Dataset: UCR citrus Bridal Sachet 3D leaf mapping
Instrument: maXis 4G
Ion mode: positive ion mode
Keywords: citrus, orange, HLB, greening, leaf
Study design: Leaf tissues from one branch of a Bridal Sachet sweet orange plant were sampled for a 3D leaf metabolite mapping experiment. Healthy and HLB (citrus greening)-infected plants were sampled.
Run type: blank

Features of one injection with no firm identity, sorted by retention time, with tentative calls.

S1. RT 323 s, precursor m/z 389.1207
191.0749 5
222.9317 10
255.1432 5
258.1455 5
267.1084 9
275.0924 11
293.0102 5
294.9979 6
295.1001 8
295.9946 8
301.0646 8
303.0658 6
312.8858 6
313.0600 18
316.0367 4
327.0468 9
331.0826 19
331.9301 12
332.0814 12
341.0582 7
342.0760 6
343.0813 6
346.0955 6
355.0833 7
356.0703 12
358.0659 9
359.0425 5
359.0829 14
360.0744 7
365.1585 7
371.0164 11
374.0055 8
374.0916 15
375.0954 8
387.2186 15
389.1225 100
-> Composition C20H21O8+; not identified further. A better scan would help confirm this.

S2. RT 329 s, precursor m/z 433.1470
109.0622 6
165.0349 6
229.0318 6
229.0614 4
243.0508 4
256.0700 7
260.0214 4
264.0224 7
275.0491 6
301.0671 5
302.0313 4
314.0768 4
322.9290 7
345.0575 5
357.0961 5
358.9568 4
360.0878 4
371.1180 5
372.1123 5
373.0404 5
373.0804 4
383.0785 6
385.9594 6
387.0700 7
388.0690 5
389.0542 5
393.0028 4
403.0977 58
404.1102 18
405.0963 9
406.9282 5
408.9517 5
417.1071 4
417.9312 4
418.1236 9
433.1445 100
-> Ion C22H25O9+, likely [M+H]+ of C22H24O9; structure open. Class: Flavonoids.
Peak assignments: 229.0318: C9H9O7+; 243.0508: C10H11O7+ (loss of C12H14O2); 301.0671: C16H13O6+ (loss of C6H12O3); 345.0575: C17H13O8+ (loss of C5H12O); 357.0961: C19H17O7+ (loss of C3H8O2); 403.0977: C20H19O9+ (loss of C2H6); 433.1445: C22H25O9+ precursor

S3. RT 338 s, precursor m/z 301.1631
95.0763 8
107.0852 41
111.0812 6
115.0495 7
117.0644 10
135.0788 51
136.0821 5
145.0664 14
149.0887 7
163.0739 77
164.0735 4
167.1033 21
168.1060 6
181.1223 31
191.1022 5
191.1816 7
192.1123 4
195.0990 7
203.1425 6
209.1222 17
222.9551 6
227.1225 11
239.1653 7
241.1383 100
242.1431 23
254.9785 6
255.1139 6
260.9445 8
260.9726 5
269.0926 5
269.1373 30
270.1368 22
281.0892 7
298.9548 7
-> Tentative composition C15H25O6+. This ion alone may not settle the call.
Peak assignments: 107.0852: C8H11+ (loss of C7H14O6); 111.0812: C7H11O+ (loss of C8H14O5); 135.0788: C9H11O+ (loss of C6H14O5); 163.0739: C10H11O2+ (loss of C5H14O4); 181.1223: C11H17O2+ (loss of C4H8O4); 195.0990: C11H15O3+ (loss of C4H10O3); 203.1425: C14H19O+ (loss of CH6O5); 239.1653: C14H23O3+ (loss of CH2O3); 269.1373: C14H21O5+ (loss of CH4O)

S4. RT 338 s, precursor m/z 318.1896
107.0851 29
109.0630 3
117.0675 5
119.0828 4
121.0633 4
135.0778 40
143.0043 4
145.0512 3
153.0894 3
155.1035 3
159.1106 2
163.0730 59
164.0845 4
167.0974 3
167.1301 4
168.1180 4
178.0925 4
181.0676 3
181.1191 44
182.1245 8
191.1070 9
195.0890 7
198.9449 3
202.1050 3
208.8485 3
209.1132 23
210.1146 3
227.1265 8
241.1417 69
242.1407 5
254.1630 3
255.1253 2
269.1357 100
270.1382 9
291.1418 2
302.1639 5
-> Ion C15H28NO6+, likely [M+NH4]+ of C15H24O6; structure open. A better scan would help confirm this.
Peak assignments: 107.0851: C8H11+; 121.0633: C8H9O+ (loss of C7H19NO5); 191.1070: C12H15O2+ (loss of C3H13NO4); 227.1265: C12H19O4+ (loss of C3H9NO2); 241.1417: C13H21O4+ (loss of C2H7NO2); 269.1357: C14H21O5+ (loss of CH7NO)

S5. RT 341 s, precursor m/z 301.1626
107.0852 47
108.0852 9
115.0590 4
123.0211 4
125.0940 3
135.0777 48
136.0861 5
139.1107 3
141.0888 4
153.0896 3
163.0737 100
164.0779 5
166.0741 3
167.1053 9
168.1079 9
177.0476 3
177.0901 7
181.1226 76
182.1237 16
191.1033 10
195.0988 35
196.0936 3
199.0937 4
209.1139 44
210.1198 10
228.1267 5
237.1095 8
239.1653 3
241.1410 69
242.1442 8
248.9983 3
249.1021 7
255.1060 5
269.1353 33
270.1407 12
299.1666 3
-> Tentative composition C15H25O6+. This ion alone may not settle the call.
Peak assignments: 107.0852: C8H11+ (loss of C7H14O6); 163.0737: C10H11O2+ (loss of C5H14O4); 167.1053: C10H15O2+ (loss of C5H10O4); 181.1226: C11H17O2+ (loss of C4H8O4); 237.1095: C13H17O4+ (loss of C2H8O2); 241.1410: C13H21O4+ (loss of C2H4O2); 269.1353: C14H21O5+ (loss of CH4O)

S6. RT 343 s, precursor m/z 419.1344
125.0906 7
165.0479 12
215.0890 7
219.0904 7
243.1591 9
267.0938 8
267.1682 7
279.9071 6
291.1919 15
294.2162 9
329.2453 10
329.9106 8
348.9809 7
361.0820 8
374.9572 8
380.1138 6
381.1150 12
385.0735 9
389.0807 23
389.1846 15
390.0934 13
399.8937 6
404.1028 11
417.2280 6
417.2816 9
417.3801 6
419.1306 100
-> Composition C21H23O9+; not identified further. A better scan would help confirm this.

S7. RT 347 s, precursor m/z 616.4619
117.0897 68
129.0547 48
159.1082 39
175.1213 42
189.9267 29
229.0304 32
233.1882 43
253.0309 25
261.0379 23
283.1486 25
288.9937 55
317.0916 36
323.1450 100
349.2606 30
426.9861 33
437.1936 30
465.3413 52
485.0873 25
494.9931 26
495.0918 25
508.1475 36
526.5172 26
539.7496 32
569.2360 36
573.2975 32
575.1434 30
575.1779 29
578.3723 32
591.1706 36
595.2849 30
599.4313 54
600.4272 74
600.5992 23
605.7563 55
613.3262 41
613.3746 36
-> Tentative composition C30H66NO11+. A better scan would help confirm this.

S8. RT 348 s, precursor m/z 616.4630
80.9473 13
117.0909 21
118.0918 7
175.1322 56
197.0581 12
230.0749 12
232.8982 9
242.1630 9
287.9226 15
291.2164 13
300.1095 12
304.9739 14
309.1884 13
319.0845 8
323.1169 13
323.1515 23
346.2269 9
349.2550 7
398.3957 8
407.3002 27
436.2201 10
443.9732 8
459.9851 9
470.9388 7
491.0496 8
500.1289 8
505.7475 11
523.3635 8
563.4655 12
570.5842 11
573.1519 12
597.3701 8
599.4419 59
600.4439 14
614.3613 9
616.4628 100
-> Tentative composition C30H66NO11+. A better scan would help confirm this.

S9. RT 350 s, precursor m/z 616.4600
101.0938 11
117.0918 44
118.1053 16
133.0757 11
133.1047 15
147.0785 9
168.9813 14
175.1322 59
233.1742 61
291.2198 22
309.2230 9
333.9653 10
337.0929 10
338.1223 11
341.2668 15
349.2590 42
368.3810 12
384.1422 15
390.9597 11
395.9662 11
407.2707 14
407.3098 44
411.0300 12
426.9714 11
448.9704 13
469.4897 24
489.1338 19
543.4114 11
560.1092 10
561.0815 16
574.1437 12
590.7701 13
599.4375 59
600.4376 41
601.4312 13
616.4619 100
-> Tentative composition C30H66NO11+. A better scan would help confirm this.

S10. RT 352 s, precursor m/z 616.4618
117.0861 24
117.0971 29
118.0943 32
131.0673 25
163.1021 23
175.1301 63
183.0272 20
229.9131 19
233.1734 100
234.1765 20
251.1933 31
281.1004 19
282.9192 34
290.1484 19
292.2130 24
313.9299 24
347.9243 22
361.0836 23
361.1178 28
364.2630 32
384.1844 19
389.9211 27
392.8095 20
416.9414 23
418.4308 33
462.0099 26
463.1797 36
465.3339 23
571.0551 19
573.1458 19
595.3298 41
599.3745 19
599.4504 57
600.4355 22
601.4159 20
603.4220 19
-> Tentative composition C30H66NO11+. A better scan would help confirm this. Some main peaks are unassigned, so the spectrum may be mixed.

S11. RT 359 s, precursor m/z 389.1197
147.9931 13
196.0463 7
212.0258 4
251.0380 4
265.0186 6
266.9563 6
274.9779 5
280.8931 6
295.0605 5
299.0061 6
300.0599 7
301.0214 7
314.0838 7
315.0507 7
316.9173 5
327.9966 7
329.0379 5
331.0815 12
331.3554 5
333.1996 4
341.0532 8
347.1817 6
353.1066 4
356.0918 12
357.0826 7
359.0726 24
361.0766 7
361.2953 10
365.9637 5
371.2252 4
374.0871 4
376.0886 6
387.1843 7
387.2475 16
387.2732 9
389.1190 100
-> Composition C20H21O8+; not identified further. A better scan would help confirm this.

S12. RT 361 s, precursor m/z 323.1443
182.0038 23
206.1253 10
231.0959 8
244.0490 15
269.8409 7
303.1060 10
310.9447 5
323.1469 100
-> Tentative composition C15H24NaO6+. This ion alone may not settle the call.

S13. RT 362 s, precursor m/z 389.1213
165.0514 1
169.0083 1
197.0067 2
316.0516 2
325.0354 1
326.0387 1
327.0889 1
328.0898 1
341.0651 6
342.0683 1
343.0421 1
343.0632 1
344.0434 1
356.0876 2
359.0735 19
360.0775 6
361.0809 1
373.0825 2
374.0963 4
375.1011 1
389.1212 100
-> Ion C20H21O8+, likely [M+H]+ of C20H20O8; structure open. Class: Flavonoids. A better scan would help confirm this.
Peak assignments: 197.0067: C8H5O6+ (loss of C12H16O2); 341.0651: C18H13O7+ (loss of C2H8O); 359.0735: C18H15O8+ (loss of C2H6); 389.1212: C20H21O8+ precursor
Possible structures for C20H20O8 [M+H]+ (probability): 5-Demethylnobiletin, COc1ccc(-c2cc(=O)c3c(O)c(OC)c(OC)c(OC)c3o2)cc1OC: 0.10; UNII-8YB4C23QVN, COc1ccc(-c2cc(=O)c3c(OC)c(OC)c(O)c(OC)c3o2)cc1OC: 0.05; not listed: 0.85

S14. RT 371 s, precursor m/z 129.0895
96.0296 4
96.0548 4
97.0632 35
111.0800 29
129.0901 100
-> Tentative composition C7H13O2+. A better scan would help confirm this.
Peak assignments: 97.0632: C6H9O+ (loss of CH4O); 111.0800: C7H11O+ (loss of H2O); 129.0901: C7H13O2+ precursor
Possible structures for C7H12O2 [M+H]+ (probability): Methyl (Z)-3-hexenoate, CCC=CCC(=O)OC: 0.19; 4-Methoxycyclohexanone, COC1CCC(=O)CC1: 0.04; 2-methoxycyclohexanone, COC1CCCCC1=O: 0.03; 5-methoxy-4-methylpent-4-en-2-one, COC=C(C)CC(C)=O: 0.03; not listed: 0.71

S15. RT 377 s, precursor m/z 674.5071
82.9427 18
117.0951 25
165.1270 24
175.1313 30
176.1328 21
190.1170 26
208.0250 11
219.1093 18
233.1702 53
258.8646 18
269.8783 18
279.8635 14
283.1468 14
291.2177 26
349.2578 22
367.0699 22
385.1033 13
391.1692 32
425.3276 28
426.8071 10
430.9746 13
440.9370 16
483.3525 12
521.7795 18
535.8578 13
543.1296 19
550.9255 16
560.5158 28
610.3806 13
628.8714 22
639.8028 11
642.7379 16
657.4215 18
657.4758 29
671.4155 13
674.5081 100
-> Tentative composition C33H72NO12+. This ion alone may not settle the call. Some main peaks are unassigned, so the spectrum may be mixed.

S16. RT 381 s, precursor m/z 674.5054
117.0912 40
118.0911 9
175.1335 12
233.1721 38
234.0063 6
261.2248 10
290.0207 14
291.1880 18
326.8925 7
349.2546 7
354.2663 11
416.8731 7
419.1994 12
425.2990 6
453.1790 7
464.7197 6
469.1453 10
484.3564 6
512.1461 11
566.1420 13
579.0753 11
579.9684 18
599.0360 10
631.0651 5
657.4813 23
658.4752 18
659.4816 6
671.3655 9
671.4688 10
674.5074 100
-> Composition C33H72NO12+; not identified further. This ion alone may not settle the call.
